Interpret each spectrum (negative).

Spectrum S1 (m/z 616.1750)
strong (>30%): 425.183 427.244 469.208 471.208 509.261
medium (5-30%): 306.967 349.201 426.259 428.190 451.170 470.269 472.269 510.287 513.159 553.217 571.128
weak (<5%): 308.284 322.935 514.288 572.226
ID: The ion is C30H31O14-. What was isolated is the M+1 isotope of that ion. It comes off at 55.0 min. Collision energy 35.

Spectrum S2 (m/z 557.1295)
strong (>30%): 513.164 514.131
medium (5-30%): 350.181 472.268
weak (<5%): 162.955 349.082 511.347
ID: Tentative composition C27H25O13-. A better scan would help confirm this. Some main peaks are unassigned, so the spectrum may be mixed. It comes off at 55.0 min. Collision energy 35.

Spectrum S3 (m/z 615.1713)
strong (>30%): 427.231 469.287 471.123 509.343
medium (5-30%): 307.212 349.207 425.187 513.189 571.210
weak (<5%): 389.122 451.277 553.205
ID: The ion is C30H31O14-. A better scan would help confirm this. Some main peaks are unassigned, so the spectrum may be mixed. It comes off at 55.0 min. Collision energy 35.

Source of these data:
Listed for the study as a whole: Petroselinum crispum, blank sample
Acquired on: LTQ-FT (Thermo Fisher Scientific)
Run details: tissue: shoot; treatment: cultivation shelf grown; cultivar: Paramount
Title: LC-MS analysis of parsley
